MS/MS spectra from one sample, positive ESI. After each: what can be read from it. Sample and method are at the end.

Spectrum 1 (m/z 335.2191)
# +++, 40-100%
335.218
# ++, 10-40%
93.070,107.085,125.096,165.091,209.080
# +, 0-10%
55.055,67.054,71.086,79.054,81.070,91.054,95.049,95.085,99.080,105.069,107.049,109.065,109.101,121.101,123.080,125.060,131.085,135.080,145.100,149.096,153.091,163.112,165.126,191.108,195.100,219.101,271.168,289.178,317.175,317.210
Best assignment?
Tentative composition C18H32NaO4+. This ion alone may not settle the call. Retention 327 s.
Fragment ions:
55.055 C4H7+
67.054 C5H7+
71.086 C5H11+
79.054 C6H7+
81.070 C6H9+
91.054 C7H7+
93.070 C7H9+
95.049 C6H7O+
95.085 C7H11+
99.080 C6H11O+
105.069 C8H9+
107.049 C7H7O+
107.085 C8H11+
109.065 C7H9O+
109.101 C8H13+
121.101 C9H13+
123.080 C8H11O+
125.060 C7H9O2+
125.096 C8H13O+
131.085 C10H11+
135.080 C9H11O+
145.100 C11H13+ (C7H19NaO4 lost)
149.096 C10H13O+ (C8H19NaO3 lost)
153.091 C9H13O2+ (C9H19NaO2 lost)
163.112 C11H15O+ (C7H17NaO3 lost)
165.091 C10H13O2+ (C8H19NaO2 lost)
165.126 C11H17O+ (C7H15NaO3 lost)
195.100 C9H16NaO3+ (C9H16O lost)
289.178 C16H26NaO3+ (C2H6O lost)
335.218 C18H32NaO4+ (precursor)

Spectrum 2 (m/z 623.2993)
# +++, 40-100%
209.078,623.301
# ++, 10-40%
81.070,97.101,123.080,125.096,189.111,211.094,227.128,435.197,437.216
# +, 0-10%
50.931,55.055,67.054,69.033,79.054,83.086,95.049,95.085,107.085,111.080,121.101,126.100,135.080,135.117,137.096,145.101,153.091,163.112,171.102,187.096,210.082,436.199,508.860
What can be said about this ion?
Tentative composition C30H48NaO12+. Retention 326 s.
Fragment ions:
55.055 C4H7+
79.054 C6H7+
81.070 C6H9+
83.086 C6H11+
95.085 C7H11+
97.101 C7H13+
107.085 C8H11+
123.080 C8H11O+
125.096 C8H13O+
163.112 C11H15O+
189.111 C9H17O4+
209.078 C9H14NaO4+
211.094 C9H16NaO4+
227.128 C12H19O4+
435.197 C21H32NaO8+ (C9H16O4 lost)
623.301 C30H48NaO12+ (precursor)

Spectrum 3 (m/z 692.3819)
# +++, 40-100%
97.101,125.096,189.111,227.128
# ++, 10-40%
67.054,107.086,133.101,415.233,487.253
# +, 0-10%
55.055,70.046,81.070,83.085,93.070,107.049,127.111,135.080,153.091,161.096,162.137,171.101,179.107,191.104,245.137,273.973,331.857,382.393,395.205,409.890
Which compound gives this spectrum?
Tentative composition C33H58NO14+. Retention 321 s.
Fragment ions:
55.055 C4H7+
67.054 C5H7+
81.070 C6H9+
83.085 C6H11+
93.070 C7H9+
97.101 C7H13+
107.049 C7H7O+
107.086 C8H11+
125.096 C8H13O+
127.111 C8H15O+
133.101 C10H13+
135.080 C9H11O+
153.091 C9H13O2+
161.096 C11H13O+
171.101 C9H15O3+
179.107 C11H15O2+
189.111 C9H17O4+
227.128 C12H19O4+
395.205 C21H31O7+
415.233 C21H35O8+
487.253 C24H39O10+

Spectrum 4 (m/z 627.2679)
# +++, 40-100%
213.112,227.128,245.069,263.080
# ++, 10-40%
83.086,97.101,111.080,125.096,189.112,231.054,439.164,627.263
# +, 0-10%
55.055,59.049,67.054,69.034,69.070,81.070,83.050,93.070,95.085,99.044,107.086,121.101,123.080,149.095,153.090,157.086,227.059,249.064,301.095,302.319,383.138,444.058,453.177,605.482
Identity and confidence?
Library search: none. No formula scored well. By mass alone: 157.086 C8H13O3+, 125.096 C8H13O+, 123.080 C8H11O+, 121.101 C9H13+, 111.080 C7H11O+, 107.086 C8H11+, 99.044 C5H7O2+, 97.101 C7H13+, 95.085 C7H11+, 93.070 C7H9+, 83.086 C6H11+, 81.070 C6H9+, 69.070 C5H9+, 67.054 C5H7+, 59.049 C3H7O+, 55.055 C4H7+. Retention 324 s.

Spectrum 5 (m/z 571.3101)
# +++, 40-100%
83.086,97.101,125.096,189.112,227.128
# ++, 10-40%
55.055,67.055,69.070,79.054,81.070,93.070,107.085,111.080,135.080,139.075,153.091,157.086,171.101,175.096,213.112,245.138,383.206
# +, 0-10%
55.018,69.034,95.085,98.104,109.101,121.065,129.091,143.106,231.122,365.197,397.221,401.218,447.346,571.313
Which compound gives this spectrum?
C29H47O11+; most likely C29H46O11 as [M+H]+. No structure assigned. Retention 323 s.
Fragment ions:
55.018 C3H3O+
55.055 C4H7+
67.055 C5H7+
69.034 C4H5O+
69.070 C5H9+
79.054 C6H7+
81.070 C6H9+
83.086 C6H11+
93.070 C7H9+
95.085 C7H11+
97.101 C7H13+
107.085 C8H11+
109.101 C8H13+
111.080 C7H11O+
125.096 C8H13O+
129.091 C7H13O2+
135.080 C9H11O+
139.075 C8H11O2+
143.106 C8H15O2+
153.091 C9H13O2+
157.086 C8H13O3+
171.101 C9H15O3+
175.096 C8H15O4+
189.112 C9H17O4+
213.112 C11H17O4+
227.128 C12H19O4+
231.122 C11H19O5+
245.138 C12H21O5+
383.206 C20H31O7+ (C9H16O4 lost)
397.221 C21H33O7+ (C8H14O4 lost)
571.313 C29H47O11+ (precursor)

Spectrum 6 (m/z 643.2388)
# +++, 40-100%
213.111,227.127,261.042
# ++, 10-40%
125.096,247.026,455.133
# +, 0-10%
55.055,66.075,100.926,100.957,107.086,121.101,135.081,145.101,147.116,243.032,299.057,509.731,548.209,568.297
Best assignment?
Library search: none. No formula scored well. By mass alone: 145.101 C11H13+, 135.081 C9H11O+, 125.096 C8H13O+, 121.101 C9H13+, 107.086 C8H11+, 55.055 C4H7+. Retention 324 s.

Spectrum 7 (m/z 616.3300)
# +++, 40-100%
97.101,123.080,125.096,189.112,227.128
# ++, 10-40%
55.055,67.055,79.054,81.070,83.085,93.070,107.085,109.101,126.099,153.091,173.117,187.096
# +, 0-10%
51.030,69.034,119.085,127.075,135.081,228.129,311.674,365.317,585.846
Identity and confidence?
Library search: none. Tentative formulas, best first: C30H50NO12+ (score 0.19, explains 97%). By mass alone: 153.091 C9H13O2+, 135.081 C9H11O+, 127.075 C7H11O2+, 125.096 C8H13O+, 123.080 C8H11O+, 119.085 C9H11+, 109.101 C8H13+, 107.085 C8H11+, 97.101 C7H13+, 93.070 C7H9+, 83.085 C6H11+, 81.070 C6H9+, 79.054 C6H7+, 69.034 C4H5O+, 67.055 C5H7+, 55.055 C4H7+. Retention 320 s.

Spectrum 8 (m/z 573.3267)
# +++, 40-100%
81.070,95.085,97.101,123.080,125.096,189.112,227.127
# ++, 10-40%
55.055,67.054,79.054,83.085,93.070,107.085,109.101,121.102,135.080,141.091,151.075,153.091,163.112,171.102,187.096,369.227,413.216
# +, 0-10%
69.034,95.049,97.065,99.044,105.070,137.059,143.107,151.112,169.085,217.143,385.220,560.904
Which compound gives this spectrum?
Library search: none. Tentative formulas, best first: C29H49O11+ (score 0.74, explains 100%). Assuming C29H49O11+: fragments: 413.216 C21H33O8+, 369.227 C20H33O6+, 227.127 C12H19O4+, 217.143 C11H21O4+, 189.112 C9H17O4+, 187.096 C9H15O4+, 171.102 C9H15O3+, 169.085 C9H13O3+, 163.112 C11H15O+, 153.091 C9H13O2+, 151.112 C10H15O+, 151.075 C9H11O2+, 143.107 C8H15O2+, 141.091 C8H13O2+, 137.059 C8H9O2+, 135.080 C9H11O+, 125.096 C8H13O+, 123.080 C8H11O+, 121.102 C9H13+, 109.101 C8H13+, 107.085 C8H11+, 105.070 C8H9+, 99.044 C5H7O2+, 97.101 C7H13+, 97.065 C6H9O+, 95.085 C7H11+, 95.049 C6H7O+, 93.070 C7H9+, 83.085 C6H11+, 81.070 C6H9+, 79.054 C6H7+, 69.034 C4H5O+, 67.054 C5H7+, 55.055 C4H7+. Retention 320 s.

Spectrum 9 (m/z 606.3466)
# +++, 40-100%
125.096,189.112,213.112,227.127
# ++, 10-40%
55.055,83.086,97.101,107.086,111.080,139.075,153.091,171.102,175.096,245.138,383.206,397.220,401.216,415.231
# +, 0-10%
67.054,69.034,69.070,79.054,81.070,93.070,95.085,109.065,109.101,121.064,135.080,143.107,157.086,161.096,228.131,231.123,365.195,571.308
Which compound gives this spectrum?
Tentative composition C29H52NO12+. Retention 322 s.
Fragment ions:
55.055 C4H7+
69.034 C4H5O+
79.054 C6H7+
81.070 C6H9+
83.086 C6H11+
93.070 C7H9+
97.101 C7H13+
107.086 C8H11+
111.080 C7H11O+
125.096 C8H13O+
135.080 C9H11O+
139.075 C8H11O2+
143.107 C8H15O2+
153.091 C9H13O2+
157.086 C8H13O3+
171.102 C9H15O3+
175.096 C8H15O4+
189.112 C9H17O4+
213.112 C11H17O4+
227.127 C12H19O4+
245.138 C12H21O5+
383.206 C20H31O7+
401.216 C20H33O8+
415.231 C21H35O8+ (C8H17NO4 lost)

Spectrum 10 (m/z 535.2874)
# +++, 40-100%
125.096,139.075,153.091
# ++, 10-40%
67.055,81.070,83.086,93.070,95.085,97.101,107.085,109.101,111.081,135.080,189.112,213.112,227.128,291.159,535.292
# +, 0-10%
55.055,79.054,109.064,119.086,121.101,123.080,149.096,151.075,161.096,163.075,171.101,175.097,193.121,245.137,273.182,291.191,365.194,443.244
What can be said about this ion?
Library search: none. Tentative formulas, best first: C29H43O9+ (score 0.26, explains 100%). By mass alone: 149.096 C10H13O+, 125.096 C8H13O+, 123.080 C8H11O+, 121.101 C9H13+, 111.081 C7H11O+, 109.101 C8H13+, 107.085 C8H11+, 97.101 C7H13+, 95.085 C7H11+, 93.070 C7H9+, 83.086 C6H11+, 81.070 C6H9+, 79.054 C6H7+, 67.055 C5H7+, 55.055 C4H7+. Retention 323 s.

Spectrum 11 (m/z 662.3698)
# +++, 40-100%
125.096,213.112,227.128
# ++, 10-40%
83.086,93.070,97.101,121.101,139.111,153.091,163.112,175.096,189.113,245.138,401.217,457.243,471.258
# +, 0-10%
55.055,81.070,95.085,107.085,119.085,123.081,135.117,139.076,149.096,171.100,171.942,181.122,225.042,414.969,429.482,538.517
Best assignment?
Tentative composition C32H56NO13+. Retention 322 s.
Fragment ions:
55.055 C4H7+
81.070 C6H9+
83.086 C6H11+
93.070 C7H9+
95.085 C7H11+
97.101 C7H13+
107.085 C8H11+
119.085 C9H11+
121.101 C9H13+
123.081 C8H11O+
125.096 C8H13O+
135.117 C10H15+
139.076 C8H11O2+
139.111 C9H15O+
149.096 C10H13O+
153.091 C9H13O2+
163.112 C11H15O+
175.096 C8H15O4+
181.122 C11H17O2+
189.113 C9H17O4+
213.112 C11H17O4+
227.128 C12H19O4+
245.138 C12H21O5+
401.217 C20H33O8+
457.243 C23H37O9+
471.258 C24H39O9+ (C8H17NO4 lost)

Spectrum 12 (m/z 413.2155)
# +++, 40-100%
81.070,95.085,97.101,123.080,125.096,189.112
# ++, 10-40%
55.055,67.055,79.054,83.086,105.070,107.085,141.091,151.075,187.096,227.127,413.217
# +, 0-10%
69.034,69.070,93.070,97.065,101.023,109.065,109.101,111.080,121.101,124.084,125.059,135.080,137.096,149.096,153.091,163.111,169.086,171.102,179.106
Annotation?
C21H33O8+; most likely C21H32O8 as [M+H]+. No structure assigned. This scan alone may not settle the call. Retention 327 s.
Fragment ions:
55.055 C4H7+
67.055 C5H7+
69.070 C5H9+
79.054 C6H7+
81.070 C6H9+
83.086 C6H11+
93.070 C7H9+
95.085 C7H11+
97.101 C7H13+
105.070 C8H9+
107.085 C8H11+
109.101 C8H13+
121.101 C9H13+
123.080 C8H11O+
125.096 C8H13O+
135.080 C9H11O+
141.091 C8H13O2+
151.075 C9H11O2+
169.086 C9H13O3+
171.102 C9H15O3+
187.096 C9H15O4+
189.112 C9H17O4+
227.127 C12H19O4+ (C9H14O4 lost)
413.217 C21H33O8+ (precursor)

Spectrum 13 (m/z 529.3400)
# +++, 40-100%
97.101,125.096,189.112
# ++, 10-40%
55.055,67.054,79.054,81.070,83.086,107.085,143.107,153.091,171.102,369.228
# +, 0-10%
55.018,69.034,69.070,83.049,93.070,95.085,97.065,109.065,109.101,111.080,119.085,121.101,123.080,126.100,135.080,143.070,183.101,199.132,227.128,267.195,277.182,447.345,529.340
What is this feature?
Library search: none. No formula scored well. By mass alone: 171.102 C9H15O3+, 143.107 C8H15O2+, 135.080 C9H11O+, 125.096 C8H13O+, 123.080 C8H11O+, 111.080 C7H11O+, 109.101 C8H13+, 107.085 C8H11+, 97.101 C7H13+, 95.085 C7H11+, 83.086 C6H11+, 83.049 C5H7O+, 81.070 C6H9+, 79.054 C6H7+, 69.070 C5H9+, 69.034 C4H5O+, 67.054 C5H7+, 55.055 C4H7+. Retention 321 s.

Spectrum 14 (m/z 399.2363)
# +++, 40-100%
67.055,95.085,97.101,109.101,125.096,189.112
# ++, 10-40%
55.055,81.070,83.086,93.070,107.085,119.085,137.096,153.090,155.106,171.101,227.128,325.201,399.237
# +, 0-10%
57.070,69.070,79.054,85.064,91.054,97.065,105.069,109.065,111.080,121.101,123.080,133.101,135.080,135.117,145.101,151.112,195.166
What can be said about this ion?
Tentative composition C21H35O7+. This scan alone may not settle the call. Retention 322 s.
Fragment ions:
55.055 C4H7+
57.070 C4H9+
67.055 C5H7+
69.070 C5H9+
79.054 C6H7+
81.070 C6H9+
83.086 C6H11+
85.064 C5H9O+
91.054 C7H7+
93.070 C7H9+
95.085 C7H11+
97.065 C6H9O+
97.101 C7H13+
105.069 C8H9+
107.085 C8H11+
109.065 C7H9O+
109.101 C8H13+
111.080 C7H11O+
119.085 C9H11+
121.101 C9H13+
123.080 C8H11O+
125.096 C8H13O+
133.101 C10H13+
135.080 C9H11O+
135.117 C10H15+
137.096 C9H13O+
145.101 C11H13+
151.112 C10H15O+
153.090 C9H13O2+
155.106 C9H15O2+
171.101 C9H15O3+
189.112 C9H17O4+
227.128 C12H19O4+ (C9H16O3 lost)
325.201 C18H29O5+ (C3H6O2 lost)
399.237 C21H35O7+ (precursor)

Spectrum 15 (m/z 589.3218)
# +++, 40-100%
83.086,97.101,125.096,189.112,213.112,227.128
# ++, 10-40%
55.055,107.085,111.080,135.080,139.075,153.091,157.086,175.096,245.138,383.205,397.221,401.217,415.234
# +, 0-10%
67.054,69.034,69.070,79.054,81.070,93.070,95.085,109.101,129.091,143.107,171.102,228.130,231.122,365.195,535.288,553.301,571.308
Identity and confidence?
Tentative composition C29H49O12+. Retention 323 s.
Fragment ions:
55.055 C4H7+
67.054 C5H7+
69.070 C5H9+
79.054 C6H7+
81.070 C6H9+
83.086 C6H11+
93.070 C7H9+
95.085 C7H11+
97.101 C7H13+
107.085 C8H11+
111.080 C7H11O+
125.096 C8H13O+
135.080 C9H11O+
139.075 C8H11O2+
143.107 C8H15O2+
153.091 C9H13O2+
157.086 C8H13O3+
171.102 C9H15O3+
175.096 C8H15O4+
189.112 C9H17O4+
213.112 C11H17O4+
227.128 C12H19O4+
245.138 C12H21O5+
365.195 C20H29O6+
383.205 C20H31O7+
397.221 C21H33O7+ (C8H16O5 lost)
401.217 C20H33O8+ (C9H16O4 lost)

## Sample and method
Sample origin: Homo sapiens
Mass spectrometer: Q Exactive
Study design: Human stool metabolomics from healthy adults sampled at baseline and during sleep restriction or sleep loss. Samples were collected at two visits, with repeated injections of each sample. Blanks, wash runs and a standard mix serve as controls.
Treatment: sleep restriction/sleep loss
Extract: ethanol-water (9:1)
Time: visit 1
Method: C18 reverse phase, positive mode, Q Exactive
Material: stool
Project: ONR Primary - Stool
Repository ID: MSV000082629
